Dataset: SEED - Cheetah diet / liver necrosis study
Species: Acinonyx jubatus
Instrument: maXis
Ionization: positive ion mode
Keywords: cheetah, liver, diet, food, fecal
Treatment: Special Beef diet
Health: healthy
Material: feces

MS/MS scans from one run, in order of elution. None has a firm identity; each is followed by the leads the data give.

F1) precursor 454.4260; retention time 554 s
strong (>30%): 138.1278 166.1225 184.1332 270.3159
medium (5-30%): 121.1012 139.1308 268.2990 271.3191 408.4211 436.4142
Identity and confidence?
[M+H]+ of C28H55NO3; a weak lead is 10-(octadecylamino)-10-oxodecanoic acid, CCCCCCCCCCCCCCCCCCNC(=O)CCCCCCCCC(=O)O or something close to it. Class: Fatty Acyls. Confidence 0.69.
Fragment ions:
  121.1012 = C9H13+
  138.1278 = C9H16N+
  166.1225 = C10H16NO+
  184.1332 = C10H18NO2+
  270.3159 = C18H40N+
  408.4211 = C27H54NO+ (CH2O2 lost)
  436.4142 = C28H54NO2+ (H2O lost)
Structure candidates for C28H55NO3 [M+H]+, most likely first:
  10-(octadecylamino)-10-oxodecanoic acid, CCCCCCCCCCCCCCCCCCNC(=O)CCCCCCCCC(=O)O 0.69
  not listed 0.31

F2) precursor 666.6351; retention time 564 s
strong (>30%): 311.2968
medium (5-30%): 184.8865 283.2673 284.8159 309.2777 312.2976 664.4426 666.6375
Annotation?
Likely siloxane background ion. A better scan would help confirm this. Confidence 0.93.

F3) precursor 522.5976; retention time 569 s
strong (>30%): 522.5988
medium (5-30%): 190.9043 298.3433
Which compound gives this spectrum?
Ion formula probably C36H76N+. A better scan would help confirm this.

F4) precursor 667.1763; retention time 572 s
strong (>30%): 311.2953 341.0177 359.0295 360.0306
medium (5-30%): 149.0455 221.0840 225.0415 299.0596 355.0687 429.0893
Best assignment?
Likely siloxane background ion. Confidence 0.95.

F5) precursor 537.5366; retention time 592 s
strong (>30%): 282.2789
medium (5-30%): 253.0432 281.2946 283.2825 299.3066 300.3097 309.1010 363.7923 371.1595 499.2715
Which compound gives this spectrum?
[M+H]+ of C34H68N2O2; a weak lead is N-[2-(hexadecanoylamino)ethyl]hexadecanamide, CCCCCCCCCCCCCCCC(=O)NCCNC(=O)CCCCCCCCCCCCCCC or something close to it. A better scan would help confirm this. Confidence 0.56.
Fragment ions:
  281.2946 = C18H37N2+
  282.2789 = C18H36NO+
  299.3066 = C18H39N2O+
Structure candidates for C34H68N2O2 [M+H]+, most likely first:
  N-[2-(hexadecanoylamino)ethyl]hexadecanamide, CCCCCCCCCCCCCCCC(=O)NCCNC(=O)CCCCCCCCCCCCCCC 0.56
  2-hexyl-N-[2-(2-hexyldecanoylamino)ethyl]decanamide, CCCCCCCCC(CCCCCC)C(=O)NCCNC(=O)C(CCCCCC)CCCCCCCC 0.03
  not listed 0.41

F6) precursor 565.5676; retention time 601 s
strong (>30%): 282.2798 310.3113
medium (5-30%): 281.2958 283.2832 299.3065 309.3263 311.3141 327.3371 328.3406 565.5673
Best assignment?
Likely N-[2-(hexadecanoylamino)ethyl]octadecanamide, CCCCCCCCCCCCCCCCCC(=O)NCCNC(=O)CCCCCCCCCCCCCCC or a close isomer (C36H72N2O2, [M+H]+). Class: Fatty Acyls. Confidence 0.73.
Fragment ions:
  281.2958 = C18H37N2+
  282.2798 = C18H36NO+
  299.3065 = C18H39N2O+
  309.3263 = C20H41N2+
  310.3113 = C20H40NO+
  327.3371 = C20H43N2O+
  565.5673 = C36H73N2O2+ precursor
Structure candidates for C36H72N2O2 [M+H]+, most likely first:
  N-[2-(hexadecanoylamino)ethyl]octadecanamide, CCCCCCCCCCCCCCCCCC(=O)NCCNC(=O)CCCCCCCCCCCCCCC 0.73
  not listed 0.27

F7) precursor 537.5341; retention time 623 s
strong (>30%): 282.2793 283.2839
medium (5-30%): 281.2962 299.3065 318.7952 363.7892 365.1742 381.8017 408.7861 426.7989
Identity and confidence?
[M+H]+ of C34H68N2O2; a weak lead is N-[2-(hexadecanoylamino)ethyl]hexadecanamide, CCCCCCCCCCCCCCCC(=O)NCCNC(=O)CCCCCCCCCCCCCCC or something close to it. Class: Fatty Acyls. Confidence 0.65.
Fragment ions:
  281.2962 = C18H37N2+
  282.2793 = C18H36NO+
  299.3065 = C18H39N2O+
Structure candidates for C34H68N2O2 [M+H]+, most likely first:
  N-[2-(hexadecanoylamino)ethyl]hexadecanamide, CCCCCCCCCCCCCCCC(=O)NCCNC(=O)CCCCCCCCCCCCCCC 0.65
  not listed 0.35

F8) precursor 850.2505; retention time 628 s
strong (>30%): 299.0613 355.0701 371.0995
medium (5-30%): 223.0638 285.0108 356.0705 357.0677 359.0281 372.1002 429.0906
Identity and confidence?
Likely siloxane background ion. Confidence 0.95.

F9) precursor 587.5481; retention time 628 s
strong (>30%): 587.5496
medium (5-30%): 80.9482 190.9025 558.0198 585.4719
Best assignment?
Likely inorganic or metal-containing ion. A better scan would help confirm this. Confidence 0.78.

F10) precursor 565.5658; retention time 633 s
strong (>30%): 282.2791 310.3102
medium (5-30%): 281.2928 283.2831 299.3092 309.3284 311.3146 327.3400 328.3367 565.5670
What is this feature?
Ion formula probably C36H73N2O2+. The call may need more than this one scan. Confidence 0.83.
Fragment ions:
  282.2791 = C18H36NO+
  310.3102 = C20H40NO+
  565.5670 = C36H73N2O2+ precursor
Structure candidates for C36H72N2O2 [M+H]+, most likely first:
  N-[2-(hexadecanoylamino)ethyl]octadecanamide, CCCCCCCCCCCCCCCCCC(=O)NCCNC(=O)CCCCCCCCCCCCCCC 0.11
  CCCCCCCCCCCCCCCC(=O)NCCN(CC)C(=O)CCCCCCCCCCCCCCC (in silico) 0.05
  not listed 0.84

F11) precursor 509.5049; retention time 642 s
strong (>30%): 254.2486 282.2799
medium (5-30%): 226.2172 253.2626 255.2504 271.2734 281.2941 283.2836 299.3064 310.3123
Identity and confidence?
[M+H]+ of C32H64N2O2; a weak lead is N-[2-(tetradecanoylamino)ethyl]hexadecanamide, CCCCCCCCCCCCCCCC(=O)NCCNC(=O)CCCCCCCCCCCCC or something close to it. Class: Fatty Acyls. Confidence 0.50.
Fragment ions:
  226.2172 = C14H28NO+
  254.2486 = C16H32NO+
  282.2799 = C18H36NO+
  299.3064 = C18H39N2O+
Structure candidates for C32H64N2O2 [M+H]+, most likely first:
  N-[2-(tetradecanoylamino)ethyl]hexadecanamide, CCCCCCCCCCCCCCCC(=O)NCCNC(=O)CCCCCCCCCCCCC 0.50
  not listed 0.50

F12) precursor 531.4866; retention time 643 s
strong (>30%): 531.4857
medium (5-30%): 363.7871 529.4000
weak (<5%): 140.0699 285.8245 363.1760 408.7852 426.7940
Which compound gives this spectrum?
Composition C32H64N2NaO2+; not identified further. This ion alone may not settle the call.

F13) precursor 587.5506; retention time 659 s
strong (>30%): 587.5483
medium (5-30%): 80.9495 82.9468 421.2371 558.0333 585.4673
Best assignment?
Likely inorganic or metal-containing ion. A better scan would help confirm this. Confidence 0.78.

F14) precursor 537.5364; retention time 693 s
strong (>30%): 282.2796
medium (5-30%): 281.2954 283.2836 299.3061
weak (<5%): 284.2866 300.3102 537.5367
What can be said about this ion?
[M+H]+ of C34H68N2O2; a weak lead is N-[2-(hexadecanoylamino)ethyl]hexadecanamide, CCCCCCCCCCCCCCCC(=O)NCCNC(=O)CCCCCCCCCCCCCCC or something close to it. Class: Fatty Acyls. Confidence 0.68.
Fragment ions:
  281.2954 = C18H37N2+
  282.2796 = C18H36NO+
  299.3061 = C18H39N2O+
  537.5367 = C34H69N2O2+ precursor
Structure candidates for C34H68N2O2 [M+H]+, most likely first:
  N-[2-(hexadecanoylamino)ethyl]hexadecanamide, CCCCCCCCCCCCCCCC(=O)NCCNC(=O)CCCCCCCCCCCCCCC 0.68
  not listed 0.32

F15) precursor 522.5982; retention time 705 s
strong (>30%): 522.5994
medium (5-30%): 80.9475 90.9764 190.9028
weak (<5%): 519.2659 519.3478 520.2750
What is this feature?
Ion formula probably C36H76N+. A better scan would help confirm this.
